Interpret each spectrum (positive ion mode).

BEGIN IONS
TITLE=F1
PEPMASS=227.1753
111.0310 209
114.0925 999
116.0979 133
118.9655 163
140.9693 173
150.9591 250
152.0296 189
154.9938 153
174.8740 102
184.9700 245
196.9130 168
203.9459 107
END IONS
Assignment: Composition C12H23N2O2+; not identified further. A better scan would help confirm this. Some main peaks are unassigned, so the spectrum may be mixed. Retention time: 159 s.

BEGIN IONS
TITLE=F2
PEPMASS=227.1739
71.1039 93
82.9438 127
96.0770 144
102.9538 89
114.0911 999 C6H12NO+
114.1205 47
115.0909 138
116.0142 34
121.9582 97
138.9670 87
156.9899 53
162.9050 93
168.0357 91
203.9402 95
END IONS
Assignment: Ion formula probably C12H23N2O2+. A better scan would help confirm this. (p = 0.55). Retention time: 163 s.

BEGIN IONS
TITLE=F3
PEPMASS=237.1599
92.0487 53 C6H6N+
100.1116 123 C6H14N+
120.0441 999 C7H6NO+ (piece *C(=O)c1ccc(N)cc1)
121.0476 100
164.0697 172 C9H10NO2+ (piece *CCOC(=O)c1ccc(N)cc1)
END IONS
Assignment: Likely Procaine, CCN(CC)CCOC(=O)c1ccc(N)cc1 (C13H20N2O2, [M+H]+). Class: Benzene and substituted derivatives. (p = 0.87). Retention time: 170 s.
Candidates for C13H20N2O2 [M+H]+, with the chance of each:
  0.87 Procaine, CCN(CC)CCOC(=O)c1ccc(N)cc1
  0.04 Metabutethamine, CC(C)CNCCOC(=O)c1cccc(N)c1
  0.09 not listed

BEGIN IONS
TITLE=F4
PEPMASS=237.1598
45.0231 22
55.8955 21
62.9361 25
92.0497 34
93.0902 21
93.9699 23
94.0567 21
99.9706 20
100.1103 225 C6H14N+
111.0435 21
117.8543 21
119.9127 24
120.0444 999 C7H6NO+ (piece *C(=O)c1ccc(N)cc1)
121.0463 116
122.0483 20
164.0297 23
164.0694 280 C9H10NO2+ (piece *CCOC(=O)c1ccc(N)cc1)
165.0712 45
END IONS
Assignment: Likely Procaine, CCN(CC)CCOC(=O)c1ccc(N)cc1 (C13H20N2O2, [M+H]+). Class: Benzene and substituted derivatives. (p = 0.86). Retention time: 171 s.
Candidates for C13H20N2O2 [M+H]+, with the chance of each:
  0.86 Procaine, CCN(CC)CCOC(=O)c1ccc(N)cc1
  0.04 Metabutethamine, CC(C)CNCCOC(=O)c1cccc(N)c1
  0.10 not listed

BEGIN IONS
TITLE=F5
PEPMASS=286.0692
77.0087 181
89.0317 155
104.0432 188
107.0346 195 C4H3N4+
114.0461 74
134.0220 159
134.0457 612
135.0493 170
136.0712 188 C3H10N3O3+
145.0512 122
146.9511 52
152.0542 81
167.0414 129
169.9868 103
170.0233 999 C5H5ClN5+
171.0229 299
172.0195 439
173.0286 151
202.1099 166
234.9592 177
255.1605 66
END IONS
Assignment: [M+H]+ of C10H12ClN5O3; a weak lead is Cladribine, Nc1nc(Cl)nc2c1ncn2C1CC(O)C(CO)O1 or something close to it. (p = 0.53). Retention time: 176 s.
Candidates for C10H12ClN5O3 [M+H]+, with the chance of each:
  0.17 2-(6-amino-2-chloropurin-9-yl)-5-(hydroxymethyl)oxolan-3-ol, Nc1nc(Cl)nc2c1ncn2C1OC(CO)CC1O
  0.16 Nc1nc(Cl)nc2c1ncn2C1OC(CO)C1CO
  0.08 Cladribine, Nc1nc(Cl)nc2c1ncn2C1CC(O)C(CO)O1
  0.59 not listed

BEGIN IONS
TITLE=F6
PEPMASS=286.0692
62.9409 97
84.1172 105
93.0423 95
99.0455 134 C5H7O2+
107.0362 143
107.0573 100
134.0451 438 C5H4N5+
146.1102 85
150.9444 68
152.0567 85
170.0216 999 C5H5ClN5+
170.0750 156
171.0242 114
171.0966 100
172.0222 377
173.0155 163
202.1100 53
203.1116 80
203.2189 46
208.9418 109
224.9126 66
230.1273 95
END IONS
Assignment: [M+H]+ of C10H12ClN5O3; a weak lead is Cladribine, Nc1nc(Cl)nc2c1ncn2C1CC(O)C(CO)O1 or something close to it. (p = 0.58). Retention time: 180 s.
Candidates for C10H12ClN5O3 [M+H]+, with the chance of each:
  0.15 2-(6-amino-2-chloropurin-9-yl)-5-(hydroxymethyl)oxolan-3-ol, Nc1nc(Cl)nc2c1ncn2C1OC(CO)CC1O
  0.14 Cladribine, Nc1nc(Cl)nc2c1ncn2C1CC(O)C(CO)O1
  0.04 Nc1nc(Cl)nc2c1ncn2C1OC(CO)C1CO
  0.67 not listed

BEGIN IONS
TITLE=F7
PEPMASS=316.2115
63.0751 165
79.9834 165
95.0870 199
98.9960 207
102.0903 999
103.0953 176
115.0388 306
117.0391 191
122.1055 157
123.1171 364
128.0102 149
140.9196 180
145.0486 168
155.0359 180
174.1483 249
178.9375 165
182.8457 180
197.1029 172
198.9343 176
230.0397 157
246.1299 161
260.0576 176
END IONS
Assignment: Ion formula probably C16H30NO5+. A better scan would help confirm this. Retention time: 181 s.

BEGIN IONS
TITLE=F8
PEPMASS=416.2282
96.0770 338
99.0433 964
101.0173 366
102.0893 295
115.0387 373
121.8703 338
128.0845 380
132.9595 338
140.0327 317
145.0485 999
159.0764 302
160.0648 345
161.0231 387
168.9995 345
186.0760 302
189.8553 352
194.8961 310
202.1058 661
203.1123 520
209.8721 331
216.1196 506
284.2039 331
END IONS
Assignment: Composition C20H34NO8+; not identified further. A better scan would help confirm this. Retention time: 192 s.

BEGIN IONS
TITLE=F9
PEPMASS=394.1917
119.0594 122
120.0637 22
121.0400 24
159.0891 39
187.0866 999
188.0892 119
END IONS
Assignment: Likely Pirenperone, Cc1nc2ccccn2c(=O)c1CCN1CCC(C(=O)c2ccc(F)cc2)CC1 (C23H24FN3O2, [M+H]+). (p = 0.90). Retention time: 205 s.
Candidates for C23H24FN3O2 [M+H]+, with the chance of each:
  0.90 Pirenperone, Cc1nc2ccccn2c(=O)c1CCN1CCC(C(=O)c2ccc(F)cc2)CC1
  0.10 not listed

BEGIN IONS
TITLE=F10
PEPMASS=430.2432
80.9386 114
95.0845 106 C7H11+
99.0437 108 C5H7O2+
102.0900 323 C5H12NO+
115.0373 333 C5H7O3+ (piece *C(=O)CCC(=O)OC)
123.1137 217
143.0470 106 C10H7O+
159.0643 444 C7H11O4+ (piece *CCOC(=O)CCC(=O)OC)
160.0699 144
161.0680 129
190.0254 93
194.0163 103
216.1213 999 C10H18NO4+
217.1190 101
222.8993 121
242.1494 116
243.1368 174
259.1021 91
314.8654 151
327.2218 101
339.2952 103
427.3452 139
END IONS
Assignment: Likely COC(=O)CCC(=O)OCCN1C(C)(C)CC(OC(=O)CCC(=O)OC)CC1(C)C (C21H35NO8, [M+H]+). A better scan would help confirm this. (p = 0.73). Retention time: 206 s.
Candidates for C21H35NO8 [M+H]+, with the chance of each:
  0.73 COC(=O)CCC(=O)OCCN1C(C)(C)CC(OC(=O)CCC(=O)OC)CC1(C)C
  0.27 not listed

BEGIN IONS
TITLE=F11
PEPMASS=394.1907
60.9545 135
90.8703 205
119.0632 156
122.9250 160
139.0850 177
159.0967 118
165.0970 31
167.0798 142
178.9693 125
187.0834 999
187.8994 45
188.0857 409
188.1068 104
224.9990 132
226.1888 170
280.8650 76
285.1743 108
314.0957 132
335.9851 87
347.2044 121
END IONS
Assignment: Composition C23H25FN3O2+; not identified further. Some main peaks are unassigned, so the spectrum may be mixed. Retention time: 223 s.

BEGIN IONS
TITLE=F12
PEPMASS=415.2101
63.9365 127
71.9085 81
104.0623 115
107.0885 83
115.0559 85
117.0672 71
119.0856 999 C9H11+
120.0881 67
129.0505 73 C4H10NaO3+
135.0782 99
147.0646 77 C6H11O4+
152.1108 73
161.0990 115
173.0994 103
214.9514 71
216.9550 105
220.1327 79
221.8666 97
259.1151 67
320.3173 103
367.2955 87
388.2569 69
END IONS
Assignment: [M+Na]+ of C22H32O6; a weak lead is CC(=O)OCC(=CC(=O)O)CCC1C(C=O)=CC(O)C2C(C)(C)CCCC12C or something close to it. A better scan would help confirm this. (p = 0.53). Retention time: 312 s.
Candidates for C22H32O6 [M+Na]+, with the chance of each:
  0.35 CC(=O)OCC(=CC(=O)O)CCC1C(C=O)=CC(O)C2C(C)(C)CCCC12C
  0.65 not listed

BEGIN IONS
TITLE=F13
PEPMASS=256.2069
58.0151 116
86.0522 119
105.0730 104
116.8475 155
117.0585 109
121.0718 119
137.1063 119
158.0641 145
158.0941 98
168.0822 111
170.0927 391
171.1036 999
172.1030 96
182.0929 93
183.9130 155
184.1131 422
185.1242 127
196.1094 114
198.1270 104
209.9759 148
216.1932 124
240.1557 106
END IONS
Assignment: Ion formula probably C18H26N+. A better scan would help confirm this. Some main peaks are unassigned, so the spectrum may be mixed. Retention time: 334 s.

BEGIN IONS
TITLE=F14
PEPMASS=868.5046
133.9828 38
181.0149 42
241.9233 33
287.9677 38
290.6896 39
337.1100 38
369.2126 34
401.8928 34
452.2912 44 C32H38NO+
468.7906 36
480.1884 36
498.8190 42
507.8613 38
521.3702 38
535.6920 40
535.8440 35
537.2392 36
537.3922 999
538.3977 413
539.3959 136 C31H55O7+
542.5361 33
613.9784 38
END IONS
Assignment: Ion formula probably C45H74NO15+. (p = 0.69). Retention time: 334 s.

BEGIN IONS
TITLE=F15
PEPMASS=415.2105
71.0922 86
93.0653 77
95.0477 94 C6H7O+
103.0548 126 C8H7+
105.0686 337 C8H9+
105.0853 111
108.0894 77
113.0640 191
118.8743 86
118.9329 119
123.9711 109
133.0398 153
133.0650 999 C9H9O+
134.0695 264
135.0631 80 C5H11O4+
164.9360 82
183.1634 128
196.0620 105
207.0558 109
239.0189 101
282.1306 80
283.2584 94
END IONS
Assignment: Ion formula probably C24H31O6+. A better scan would help confirm this. (p = 0.79). Retention time: 339 s.

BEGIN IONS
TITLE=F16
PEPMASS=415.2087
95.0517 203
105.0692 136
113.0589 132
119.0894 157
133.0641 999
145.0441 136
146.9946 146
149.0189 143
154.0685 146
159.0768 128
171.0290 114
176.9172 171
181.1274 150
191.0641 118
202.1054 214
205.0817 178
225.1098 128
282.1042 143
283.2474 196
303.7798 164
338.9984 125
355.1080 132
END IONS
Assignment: Ion formula probably C24H31O6+. A better scan would help confirm this. Some main peaks are unassigned, so the spectrum may be mixed. Retention time: 340 s.

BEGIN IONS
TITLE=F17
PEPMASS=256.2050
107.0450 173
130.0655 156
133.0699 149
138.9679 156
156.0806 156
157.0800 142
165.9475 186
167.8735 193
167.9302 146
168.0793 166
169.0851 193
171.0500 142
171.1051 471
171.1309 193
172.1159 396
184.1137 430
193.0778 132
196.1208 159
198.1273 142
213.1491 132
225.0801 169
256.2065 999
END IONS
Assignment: Ion formula probably C18H26N+. A better scan would help confirm this. Some main peaks are unassigned, so the spectrum may be mixed. Retention time: 349 s.

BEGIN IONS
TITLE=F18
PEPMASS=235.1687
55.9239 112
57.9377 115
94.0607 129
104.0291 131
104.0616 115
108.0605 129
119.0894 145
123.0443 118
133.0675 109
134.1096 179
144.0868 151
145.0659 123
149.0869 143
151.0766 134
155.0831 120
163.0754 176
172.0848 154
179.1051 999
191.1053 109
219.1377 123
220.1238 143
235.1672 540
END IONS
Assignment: Ion C15H23O2+, likely [M+H]+ of C15H22O2; structure open. Retention time: 350 s.

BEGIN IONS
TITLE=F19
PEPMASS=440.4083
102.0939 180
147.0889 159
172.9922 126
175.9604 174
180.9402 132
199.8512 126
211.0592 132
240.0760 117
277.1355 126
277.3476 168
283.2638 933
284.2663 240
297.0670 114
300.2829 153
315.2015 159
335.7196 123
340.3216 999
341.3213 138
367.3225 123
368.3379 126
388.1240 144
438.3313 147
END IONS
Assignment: Composition C27H54NO3+; not identified further. A better scan would help confirm this. Retention time: 361 s.

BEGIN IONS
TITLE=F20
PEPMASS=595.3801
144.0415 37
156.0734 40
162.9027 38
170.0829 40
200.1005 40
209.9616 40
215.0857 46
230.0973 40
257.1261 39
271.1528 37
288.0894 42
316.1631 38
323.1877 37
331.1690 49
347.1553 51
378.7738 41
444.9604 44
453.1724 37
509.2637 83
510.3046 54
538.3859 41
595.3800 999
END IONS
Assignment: Ion formula probably C33H55O9+. A better scan would help confirm this. Retention time: 370 s.

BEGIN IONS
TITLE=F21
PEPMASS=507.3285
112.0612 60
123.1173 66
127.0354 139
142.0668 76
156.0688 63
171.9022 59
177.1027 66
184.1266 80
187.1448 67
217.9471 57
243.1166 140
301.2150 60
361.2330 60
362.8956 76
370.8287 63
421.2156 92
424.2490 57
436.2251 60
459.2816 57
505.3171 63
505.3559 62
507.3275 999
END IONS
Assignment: Ion formula probably C29H47O7+. A better scan would help confirm this. Retention time: 373 s.

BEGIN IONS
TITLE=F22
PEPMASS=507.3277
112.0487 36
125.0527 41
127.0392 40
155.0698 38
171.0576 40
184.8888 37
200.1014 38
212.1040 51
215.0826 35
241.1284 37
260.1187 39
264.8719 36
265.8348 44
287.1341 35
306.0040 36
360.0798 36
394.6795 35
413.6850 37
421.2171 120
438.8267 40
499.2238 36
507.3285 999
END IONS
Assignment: Ion formula probably C29H47O7+. A better scan would help confirm this. Retention time: 375 s.

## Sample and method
Acquired on: maXis
Preparation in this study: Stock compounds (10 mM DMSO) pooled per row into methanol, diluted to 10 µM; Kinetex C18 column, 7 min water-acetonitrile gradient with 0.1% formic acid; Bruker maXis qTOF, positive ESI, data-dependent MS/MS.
This injection: run type: standard; extract: methanol; dose: 10 µM
Data set: NIH Pharmacologically Active Library
